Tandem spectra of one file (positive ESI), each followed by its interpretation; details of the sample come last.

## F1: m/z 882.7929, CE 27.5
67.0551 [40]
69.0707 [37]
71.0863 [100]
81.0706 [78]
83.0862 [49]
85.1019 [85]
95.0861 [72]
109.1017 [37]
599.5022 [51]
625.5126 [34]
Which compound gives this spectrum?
Tentative composition C57H104NO5+. Estimated probability 0.67. tR 1254 s.
Peak formulas, by exact mass: 109.1017 C8H13+; 95.0861 C7H11+; 85.1019 C6H13+; 83.0862 C6H11+; 81.0706 C6H9+; 71.0863 C5H11+; 69.0707 C5H9+; 67.0551 C5H7+

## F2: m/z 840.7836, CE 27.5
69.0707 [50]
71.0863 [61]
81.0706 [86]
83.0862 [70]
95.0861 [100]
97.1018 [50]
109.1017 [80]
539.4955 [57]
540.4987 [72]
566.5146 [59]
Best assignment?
Low-mass fragments fit 109.1017 C8H13+, 97.1018 C7H13+, 95.0861 C7H11+, 83.0862 C6H11+, 81.0706 C6H9+, 71.0863 C5H11+, 69.0707 C5H9+. No formula scored well. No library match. tR 1258 s.

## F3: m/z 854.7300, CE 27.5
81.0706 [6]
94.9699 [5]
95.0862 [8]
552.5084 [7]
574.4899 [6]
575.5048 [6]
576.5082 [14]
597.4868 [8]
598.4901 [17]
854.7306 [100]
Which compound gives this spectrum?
Tentative composition C53H98NaO6+. The selected precursor is its M+1 isotope peak. Estimated probability 0.87. tR 1266 s.

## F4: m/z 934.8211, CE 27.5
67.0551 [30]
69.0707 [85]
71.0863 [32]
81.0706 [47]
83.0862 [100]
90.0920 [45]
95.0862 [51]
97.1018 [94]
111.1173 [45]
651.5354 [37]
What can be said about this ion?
Tentative composition C61H108NO5+. Another ion of the same compound would help confirm this. Estimated probability 0.89. tR 1269 s.
Peak formulas, by exact mass: 111.1173 C8H15+; 97.1018 C7H13+; 95.0862 C7H11+; 90.0920 C4H12NO+; 83.0862 C6H11+; 81.0706 C6H9+; 71.0863 C5H11+; 69.0707 C5H9+; 67.0551 C5H7+

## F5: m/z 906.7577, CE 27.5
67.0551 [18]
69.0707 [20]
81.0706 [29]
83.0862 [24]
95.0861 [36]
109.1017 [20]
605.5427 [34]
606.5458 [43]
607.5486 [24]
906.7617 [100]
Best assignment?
Tentative composition C57H102NaO6+. Class: Glycerolipids. The selected precursor is its M+1 isotope peak. Estimated probability 0.86. tR 1274 s.

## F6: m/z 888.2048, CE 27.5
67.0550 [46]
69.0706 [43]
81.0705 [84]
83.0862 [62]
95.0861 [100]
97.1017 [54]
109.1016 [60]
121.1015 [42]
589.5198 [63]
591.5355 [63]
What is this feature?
Low-mass fragments fit 109.1016 C8H13+, 97.1017 C7H13+, 95.0861 C7H11+, 83.0862 C6H11+, 81.0705 C6H9+, 69.0706 C5H9+, 67.0550 C5H7+. No formula scored well. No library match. The spectrum may be mixed. tR 1282 s.

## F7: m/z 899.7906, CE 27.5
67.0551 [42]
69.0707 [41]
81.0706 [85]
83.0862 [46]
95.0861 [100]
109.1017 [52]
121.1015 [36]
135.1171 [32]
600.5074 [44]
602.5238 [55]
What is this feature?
Tentative composition C57H104NO6+. tR 1282 s.

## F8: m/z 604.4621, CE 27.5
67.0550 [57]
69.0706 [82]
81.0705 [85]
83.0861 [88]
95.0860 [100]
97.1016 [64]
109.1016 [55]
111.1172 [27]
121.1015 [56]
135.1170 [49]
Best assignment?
Low-mass fragments fit 111.1172 C8H15+, 109.1016 C8H13+, 97.1016 C7H13+, 95.0860 C7H11+, 83.0861 C6H11+, 81.0705 C6H9+, 69.0706 C5H9+, 67.0550 C5H7+. No formula scored well. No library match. The spectrum may be mixed. tR 1284 s.

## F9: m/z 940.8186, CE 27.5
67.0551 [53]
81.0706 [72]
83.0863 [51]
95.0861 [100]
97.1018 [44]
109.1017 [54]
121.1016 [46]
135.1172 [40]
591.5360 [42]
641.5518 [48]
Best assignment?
Low-mass fragments fit 109.1017 C8H13+, 97.1018 C7H13+, 95.0861 C7H11+, 83.0863 C6H11+, 81.0706 C6H9+, 67.0551 C5H7+. No formula scored well. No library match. The spectrum may be mixed. tR 1285 s.

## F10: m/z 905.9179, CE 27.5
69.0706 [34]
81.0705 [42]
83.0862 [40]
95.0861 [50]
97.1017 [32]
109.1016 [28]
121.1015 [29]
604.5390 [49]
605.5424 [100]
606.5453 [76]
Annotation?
Low-mass fragments fit 109.1016 C8H13+, 97.1017 C7H13+, 95.0861 C7H11+, 83.0862 C6H11+, 81.0705 C6H9+, 69.0706 C5H9+. No formula scored well. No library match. The spectrum may be mixed. tR 1287 s.

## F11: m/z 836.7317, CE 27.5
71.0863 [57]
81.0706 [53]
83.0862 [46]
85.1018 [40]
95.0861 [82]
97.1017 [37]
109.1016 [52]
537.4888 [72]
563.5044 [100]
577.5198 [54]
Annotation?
Low-mass fragments fit 109.1016 C8H13+, 97.1017 C7H13+, 95.0861 C7H11+, 85.1018 C6H13+, 83.0862 C6H11+, 81.0706 C6H9+, 71.0863 C5H11+. No formula scored well. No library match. The spectrum may be mixed. tR 1287 s.

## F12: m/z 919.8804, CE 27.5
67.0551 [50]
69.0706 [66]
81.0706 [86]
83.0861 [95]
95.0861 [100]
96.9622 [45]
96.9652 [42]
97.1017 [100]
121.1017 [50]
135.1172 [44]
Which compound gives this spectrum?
Low-mass fragments fit 97.1017 C7H13+, 95.0861 C7H11+, 83.0861 C6H11+, 81.0706 C6H9+, 69.0706 C5H9+, 67.0551 C5H7+. No formula scored well. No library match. tR 1290 s.

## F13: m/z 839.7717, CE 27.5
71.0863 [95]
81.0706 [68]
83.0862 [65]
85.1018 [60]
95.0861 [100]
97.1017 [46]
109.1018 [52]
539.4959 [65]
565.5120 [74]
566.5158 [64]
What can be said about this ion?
Low-mass fragments fit 109.1018 C8H13+, 97.1017 C7H13+, 95.0861 C7H11+, 85.1018 C6H13+, 83.0862 C6H11+, 81.0706 C6H9+, 71.0863 C5H11+. No formula scored well. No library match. tR 1290 s.

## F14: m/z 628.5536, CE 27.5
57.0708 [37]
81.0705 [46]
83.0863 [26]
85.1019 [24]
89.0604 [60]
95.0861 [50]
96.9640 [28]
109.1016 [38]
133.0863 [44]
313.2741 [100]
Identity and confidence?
Tentative composition C37H74NO6+. tR 1290 s.
Peak formulas, by exact mass: 313.2741 C19H37O3+; 109.1016 C8H13+; 95.0861 C7H11+; 85.1019 C6H13+; 83.0863 C6H11+; 81.0705 C6H9+; 57.0708 C4H9+

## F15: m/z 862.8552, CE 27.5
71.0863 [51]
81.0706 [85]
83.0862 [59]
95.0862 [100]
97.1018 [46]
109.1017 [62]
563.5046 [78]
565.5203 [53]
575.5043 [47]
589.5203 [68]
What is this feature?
Low-mass fragments fit 109.1017 C8H13+, 97.1018 C7H13+, 95.0862 C7H11+, 83.0862 C6H11+, 81.0706 C6H9+, 71.0863 C5H11+. No formula scored well. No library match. The spectrum may be mixed. tR 1295 s.

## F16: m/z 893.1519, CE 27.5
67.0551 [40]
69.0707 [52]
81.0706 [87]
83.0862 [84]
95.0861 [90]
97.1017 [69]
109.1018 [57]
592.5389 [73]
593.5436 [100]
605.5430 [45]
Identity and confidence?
Low-mass fragments fit 109.1018 C8H13+, 97.1017 C7H13+, 95.0861 C7H11+, 83.0862 C6H11+, 81.0706 C6H9+, 69.0707 C5H9+, 67.0551 C5H7+. No formula scored well. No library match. tR 1295 s.

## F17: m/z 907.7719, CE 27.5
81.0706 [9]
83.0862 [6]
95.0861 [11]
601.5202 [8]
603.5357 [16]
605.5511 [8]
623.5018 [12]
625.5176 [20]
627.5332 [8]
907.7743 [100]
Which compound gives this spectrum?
C57H104NaO6+; most likely C57H104O6 as [M+Na]+. No structure assigned. This scan alone may not settle the call. Estimated probability 0.89. tR 1304 s.
Peak formulas, by exact mass: 907.7743 C57H104NaO6+ precursor; 627.5332 C39H72NaO4+; 625.5176 C39H70NaO4+; 623.5018 C39H68NaO4+; 95.0861 C7H11+; 83.0862 C6H11+; 81.0706 C6H9+

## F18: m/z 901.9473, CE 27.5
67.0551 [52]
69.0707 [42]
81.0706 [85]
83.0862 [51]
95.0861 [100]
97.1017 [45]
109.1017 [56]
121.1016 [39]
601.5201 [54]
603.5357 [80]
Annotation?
Low-mass fragments fit 109.1017 C8H13+, 97.1017 C7H13+, 95.0861 C7H11+, 83.0862 C6H11+, 81.0706 C6H9+, 69.0707 C5H9+, 67.0551 C5H7+. No formula scored well. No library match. The spectrum may be mixed. tR 1306 s.

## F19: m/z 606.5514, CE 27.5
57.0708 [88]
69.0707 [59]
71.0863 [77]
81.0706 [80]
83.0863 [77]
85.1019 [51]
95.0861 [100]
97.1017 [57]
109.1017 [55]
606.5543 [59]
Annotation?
Low-mass fragments fit 109.1017 C8H13+, 97.1017 C7H13+, 95.0861 C7H11+, 85.1019 C6H13+, 83.0863 C6H11+, 81.0706 C6H9+, 71.0863 C5H11+, 69.0707 C5H9+. No formula scored well. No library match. tR 1306 s.

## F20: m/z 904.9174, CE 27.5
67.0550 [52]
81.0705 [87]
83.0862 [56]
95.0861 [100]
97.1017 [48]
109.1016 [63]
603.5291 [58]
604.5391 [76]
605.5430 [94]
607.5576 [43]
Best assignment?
Low-mass fragments fit 109.1016 C8H13+, 97.1017 C7H13+, 95.0861 C7H11+, 83.0862 C6H11+, 81.0705 C6H9+, 67.0550 C5H7+. No formula scored well. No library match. The spectrum may be mixed. tR 1311 s.

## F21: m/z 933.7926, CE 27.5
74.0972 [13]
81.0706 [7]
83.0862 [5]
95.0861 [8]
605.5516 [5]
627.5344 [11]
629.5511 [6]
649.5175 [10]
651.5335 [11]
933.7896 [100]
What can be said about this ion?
Ion formula C59H106NaO6+; adduct and structure open. Estimated probability 0.92. tR 1316 s.
Peak formulas, by exact mass: 933.7896 C59H106NaO6+ precursor; 651.5335 C41H72NaO4+; 649.5175 C41H70NaO4+; 627.5344 C39H72NaO4+; 95.0861 C7H11+; 83.0862 C6H11+; 81.0706 C6H9+

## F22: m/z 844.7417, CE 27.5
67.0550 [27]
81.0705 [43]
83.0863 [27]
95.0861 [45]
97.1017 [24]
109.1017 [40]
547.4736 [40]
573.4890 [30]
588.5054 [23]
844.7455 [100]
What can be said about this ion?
Tentative composition C53H98NO6+. tR 1359 s.
Peak formulas, by exact mass: 844.7455 C53H98NO6+ precursor; 573.4890 C37H65O4+; 547.4736 C35H63O4+; 109.1017 C8H13+; 97.1017 C7H13+; 95.0861 C7H11+; 83.0863 C6H11+; 81.0705 C6H9+; 67.0550 C5H7+

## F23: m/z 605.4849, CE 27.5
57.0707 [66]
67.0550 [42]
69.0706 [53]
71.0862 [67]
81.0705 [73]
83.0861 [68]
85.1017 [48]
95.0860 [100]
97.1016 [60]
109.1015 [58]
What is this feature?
Low-mass fragments fit 109.1015 C8H13+, 97.1016 C7H13+, 95.0860 C7H11+, 85.1017 C6H13+, 83.0861 C6H11+, 81.0705 C6H9+, 71.0862 C5H11+, 69.0706 C5H9+, 67.0550 C5H7+, 57.0707 C4H9+. Ranked ion formulas (unconfirmed): C43H61N2+ 0.09. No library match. The spectrum may be mixed. tR 1364 s.

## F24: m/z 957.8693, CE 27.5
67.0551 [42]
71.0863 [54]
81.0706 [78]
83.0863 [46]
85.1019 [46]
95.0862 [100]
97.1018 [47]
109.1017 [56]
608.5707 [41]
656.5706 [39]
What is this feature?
Tentative composition C61H114NO6+. tR 1395 s.

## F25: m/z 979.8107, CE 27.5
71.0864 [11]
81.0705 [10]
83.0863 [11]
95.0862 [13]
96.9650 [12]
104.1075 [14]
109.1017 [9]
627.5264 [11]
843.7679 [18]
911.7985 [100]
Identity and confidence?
Ion formula C61H112KO6+; adduct and structure open. Another ion of the same compound would help confirm this. tR 1401 s.

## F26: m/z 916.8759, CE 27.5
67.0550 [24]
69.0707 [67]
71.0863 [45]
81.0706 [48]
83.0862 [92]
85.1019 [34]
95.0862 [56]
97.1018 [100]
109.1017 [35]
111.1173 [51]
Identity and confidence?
Tentative composition C59H114NO5+. tR 1419 s.
Peak formulas, by exact mass: 111.1173 C8H15+; 109.1017 C8H13+; 97.1018 C7H13+; 95.0862 C7H11+; 85.1019 C6H13+; 83.0862 C6H11+; 81.0706 C6H9+; 71.0863 C5H11+; 69.0707 C5H9+; 67.0550 C5H7+

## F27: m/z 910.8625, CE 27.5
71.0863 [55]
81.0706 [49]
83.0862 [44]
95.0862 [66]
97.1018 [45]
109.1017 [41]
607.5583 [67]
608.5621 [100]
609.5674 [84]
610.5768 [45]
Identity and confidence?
Low-mass fragments fit 109.1017 C8H13+, 97.1018 C7H13+, 95.0862 C7H11+, 83.0862 C6H11+, 81.0706 C6H9+, 71.0863 C5H11+. No formula scored well. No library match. tR 1433 s.

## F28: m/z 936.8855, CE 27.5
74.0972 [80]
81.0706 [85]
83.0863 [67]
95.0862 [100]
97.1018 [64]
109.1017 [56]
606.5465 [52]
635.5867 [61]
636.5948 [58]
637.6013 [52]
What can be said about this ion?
Low-mass fragments fit 109.1017 C8H13+, 97.1018 C7H13+, 95.0862 C7H11+, 83.0863 C6H11+, 81.0706 C6H9+, 74.0972 C4H12N+. No formula scored well. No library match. tR 1442 s.

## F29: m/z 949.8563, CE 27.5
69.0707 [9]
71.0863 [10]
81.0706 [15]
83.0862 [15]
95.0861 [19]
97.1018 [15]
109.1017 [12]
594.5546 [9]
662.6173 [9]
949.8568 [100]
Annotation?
Tentative composition C61H114NaO5+. tR 1483 s.
Peak formulas, by exact mass: 949.8568 C61H114NaO5+ precursor; 109.1017 C8H13+; 97.1018 C7H13+; 95.0861 C7H11+; 83.0862 C6H11+; 81.0706 C6H9+; 71.0863 C5H11+; 69.0707 C5H9+

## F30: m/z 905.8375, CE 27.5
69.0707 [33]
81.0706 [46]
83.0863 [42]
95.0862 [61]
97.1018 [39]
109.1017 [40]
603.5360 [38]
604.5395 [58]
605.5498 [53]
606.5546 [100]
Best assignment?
Low-mass fragments fit 109.1017 C8H13+, 97.1018 C7H13+, 95.0862 C7H11+, 83.0863 C6H11+, 81.0706 C6H9+, 69.0707 C5H9+. No formula scored well. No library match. tR 1548 s.

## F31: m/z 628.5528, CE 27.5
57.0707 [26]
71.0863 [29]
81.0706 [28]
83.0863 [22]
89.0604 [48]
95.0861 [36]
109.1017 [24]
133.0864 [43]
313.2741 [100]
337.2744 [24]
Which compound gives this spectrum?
Tentative composition C37H74NO6+. tR 1617 s.
Peak formulas, by exact mass: 337.2744 C21H37O3+; 313.2741 C19H37O3+; 109.1017 C8H13+; 95.0861 C7H11+; 83.0863 C6H11+; 81.0706 C6H9+; 71.0863 C5H11+; 57.0707 C4H9+

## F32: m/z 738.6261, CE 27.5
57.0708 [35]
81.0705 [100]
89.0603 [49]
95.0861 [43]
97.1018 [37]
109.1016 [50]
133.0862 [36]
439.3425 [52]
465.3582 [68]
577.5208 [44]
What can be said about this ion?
Tentative composition C44H84NO7+. The spectrum may be mixed. tR 1971 s.
Peak formulas, by exact mass: 577.5208 C37H69O4+; 465.3582 C28H49O5+; 439.3425 C26H47O5+; 109.1016 C8H13+; 97.1018 C7H13+; 95.0861 C7H11+; 81.0705 C6H9+; 57.0708 C4H9+

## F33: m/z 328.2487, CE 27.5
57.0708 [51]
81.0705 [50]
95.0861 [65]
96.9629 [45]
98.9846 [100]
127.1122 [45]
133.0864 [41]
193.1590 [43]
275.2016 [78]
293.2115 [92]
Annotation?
C18H34NO4+; most likely C18H30O4 as [M+NH4]+. No structure assigned. Estimated probability 0.91. tR 2003 s.
Peak formulas, by exact mass: 293.2115 C18H29O3+; 275.2016 C18H27O2+; 193.1590 C13H21O+; 127.1122 C8H15O+; 95.0861 C7H11+; 81.0705 C6H9+; 57.0708 C4H9+

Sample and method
Source: Homo sapiens
Instrument: Thermo Q Exactive Orbitrap
Sample metadata: material: adipose tissue; clinical group: healthy; extract: hexane phase (neutral lipids); chromatography: Reversed phase; Thermo Accucore C18 (150 x 2.1mm,2.6um); sample source: Gluteal WAT
Data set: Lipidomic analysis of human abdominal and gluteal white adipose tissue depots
